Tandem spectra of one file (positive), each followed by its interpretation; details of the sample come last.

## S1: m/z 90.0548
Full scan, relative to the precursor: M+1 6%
44.049:100[C2H6N+] 72.081:16 90.055:12[C3H8NO2+ (precursor)] 43.923:10 76.922:10
-> Likely formula C3H7NO2 ([M+H]+, ion C3H8NO2+). This scan alone may not settle the call. Estimated probability 0.73. Retention time: 459 s. Collision energy 50.
Structure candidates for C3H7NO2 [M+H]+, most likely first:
  Alanine, CC(N)C(=O)O (0.13)
  other (0.87)

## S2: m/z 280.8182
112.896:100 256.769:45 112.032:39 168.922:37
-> Reads as inorganic or metal-containing ion. Estimated probability 0.65. Retention time: 462 s. Collision energy 50.

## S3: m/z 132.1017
86.096:100[C5H12N+] 44.049:10[C2H6N+] 69.070:6[C5H9+] 132.102:6[C6H14NO2+ (precursor)] 89.079:3 88.123:3 86.061:3
-> Likely Leucine, CC(C)CC(N)C(=O)O or a close isomer (C6H13NO2, [M+H]+). Likely class: Carboxylic acids and derivatives. Estimated probability 0.82. Retention time: 467 s. Collision energy 50.
Structure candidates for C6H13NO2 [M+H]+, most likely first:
  Leucine, CC(C)CC(N)C(=O)O (0.82)
  other (0.18)

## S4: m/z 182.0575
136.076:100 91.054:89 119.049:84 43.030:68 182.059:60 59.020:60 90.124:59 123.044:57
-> The ion is C7H13KNO2+. This ion alone may not settle the call. Some main peaks are unassigned, so the spectrum may be mixed. The spectrum may be mixed. Retention time: 464 s. Collision energy 50.

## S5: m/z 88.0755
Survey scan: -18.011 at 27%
88.076:100[C4H10NO+ (precursor)] 70.065:48[C4H8N+] 42.034:24[C2H4N+] 50.026:20
-> Likely formula C4H9NO ([M+H]+, ion C4H10NO+). Estimated probability 0.87. Retention time: 459 s. Collision energy 50.
Structure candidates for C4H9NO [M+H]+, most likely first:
  2-(1-Aziridinyl)ethanol, OCCN1CC1 (0.32)
  3-aminobut-3-en-2-ol, C=C(N)C(C)O (0.05)
  (1-methylaziridin-2-yl)methanol, CN1CC1CO (0.03)
  other (0.60)

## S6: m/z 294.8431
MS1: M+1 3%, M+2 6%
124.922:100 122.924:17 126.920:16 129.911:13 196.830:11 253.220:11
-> Reads as inorganic or metal-containing ion. Estimated probability 0.80. Retention time: 461 s. Collision energy 50.

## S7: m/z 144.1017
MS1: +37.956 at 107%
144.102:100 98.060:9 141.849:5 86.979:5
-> The ion is C7H14NO2+. Retention time: 464 s. Collision energy 50.

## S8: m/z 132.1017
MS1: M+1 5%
86.096:100[C5H12N+] 69.070:9[C5H9+] 44.049:8[C2H6N+] 46.934:4 99.915:4
-> Likely Leucine, CC(C)CC(N)C(=O)O or a close isomer (C6H13NO2, [M+H]+). Likely class: Carboxylic acids and derivatives. Estimated probability 0.82. Retention time: 458 s. Collision energy 50.
Structure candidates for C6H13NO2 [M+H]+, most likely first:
  Leucine, CC(C)CC(N)C(=O)O (0.82)
  other (0.18)

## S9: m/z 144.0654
144.066:100[C6H10NO3+ (precursor)] 72.081:35[C4H10N+] 98.060:32[C5H8NO+]
-> Likely formula C6H9NO3 ([M+H]+, ion C6H10NO3+). This scan alone may not settle the call. Estimated probability 0.78. The spectrum may be mixed. Retention time: 465 s. Collision energy 50.
Structure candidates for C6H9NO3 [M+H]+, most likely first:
  Trimethadione, CN1C(=O)OC(C)(C)C1=O (0.29)
  5,6-dimethylmorpholine-2,3-dione, CC1NC(=O)C(=O)OC1C (0.03)
  3-amino-4-methyl-2-oxopent-3-enoic acid, CC(C)=C(N)C(=O)C(=O)O (0.03)
  other (0.65)

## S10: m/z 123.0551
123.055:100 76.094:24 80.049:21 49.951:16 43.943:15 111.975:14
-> Ion formula probably C6H7N2O+. The spectrum may be mixed. Retention time: 457 s. Collision energy 50.

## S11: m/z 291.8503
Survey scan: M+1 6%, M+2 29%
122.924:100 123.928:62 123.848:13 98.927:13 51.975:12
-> Reads as inorganic or metal-containing ion. Estimated probability 0.65. Retention time: 460 s. Collision energy 50.

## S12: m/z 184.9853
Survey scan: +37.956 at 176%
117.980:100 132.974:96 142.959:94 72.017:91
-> Reads as inorganic or metal-containing ion. Estimated probability 0.65. Retention time: 457 s. Collision energy 50.

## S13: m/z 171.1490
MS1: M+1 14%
46.065:100[C2H8N+] 72.044:74[C3H6NO+] 89.071:66[C3H9N2O+] 171.149:64[C9H19N2O+ (precursor)] 83.086:42[C6H11+ (*C1CCCCC1)] 41.986:41 45.915:36 117.994:34
-> Likely 3-Cyclohexyl-1,1-dimethylurea, CN(C)C(=O)NC1CCCCC1 (C9H18N2O, [M+H]+). Estimated probability 0.88. Retention time: 458 s. Collision energy 50.
Structure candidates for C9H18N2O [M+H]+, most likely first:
  3-Cyclohexyl-1,1-dimethylurea, CN(C)C(=O)NC1CCCCC1 (0.88)
  other (0.12)

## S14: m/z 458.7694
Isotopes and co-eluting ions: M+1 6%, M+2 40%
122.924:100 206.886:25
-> Reads as inorganic or metal-containing ion. Estimated probability 0.65. Retention time: 458 s. Collision energy 50.

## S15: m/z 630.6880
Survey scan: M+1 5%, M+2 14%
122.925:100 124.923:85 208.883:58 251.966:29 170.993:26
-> Reads as inorganic or metal-containing ion. Estimated probability 0.65. Retention time: 461 s. Collision energy 50.

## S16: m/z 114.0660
114.066:100[C4H8N3O+ (precursor)] 44.049:96[C2H6N+] 86.072:9[C3H8N3+]
-> Likely Creatinine, CN1CC(=O)NC1=N (C4H7N3O, [M+H]+). Estimated probability 0.85. Retention time: 462 s. Collision energy 50.
Structure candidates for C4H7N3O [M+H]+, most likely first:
  Creatinine, CN1CC(=O)NC1=N (0.85)
  other (0.15)

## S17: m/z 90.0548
44.049:100[C2H6N+] 72.081:23 90.055:14[C3H8NO2+ (precursor)]
-> Tentatively Alanine, CC(N)C(=O)O (C3H7NO2, [M+H]+). Likely class: Carboxylic acids and derivatives. Estimated probability 0.51. Retention time: 464 s. Collision energy 50.
Structure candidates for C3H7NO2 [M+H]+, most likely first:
  Alanine, CC(N)C(=O)O (0.51)
  Sarcosine, CNCC(=O)O (0.13)
  other (0.36)

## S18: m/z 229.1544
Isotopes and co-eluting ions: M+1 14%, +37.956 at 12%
229.154:100[C11H21N2O3+ (precursor)] 70.065:63[C4H8N+] 142.087:41[C7H12NO2+] 105.846:19
-> Likely formula C11H20N2O3 ([M+H]+, ion C11H21N2O3+). Estimated probability 0.79. Retention time: 459 s. Collision energy 50.

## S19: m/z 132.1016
86.096:100[C5H12N+] 44.049:10[C2H6N+] 69.070:8[C5H9+] 132.102:6[C6H14NO2+ (precursor)] 55.080:4
-> Likely Leucine, CC(C)CC(N)C(=O)O or a close isomer (C6H13NO2, [M+H]+). Estimated probability 0.82. Retention time: 462 s. Collision energy 50.
Structure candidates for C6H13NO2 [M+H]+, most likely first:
  Leucine, CC(C)CC(N)C(=O)O (0.82)
  other (0.18)

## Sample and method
Instrument: Thermo Orbitrap Exploris 240
Run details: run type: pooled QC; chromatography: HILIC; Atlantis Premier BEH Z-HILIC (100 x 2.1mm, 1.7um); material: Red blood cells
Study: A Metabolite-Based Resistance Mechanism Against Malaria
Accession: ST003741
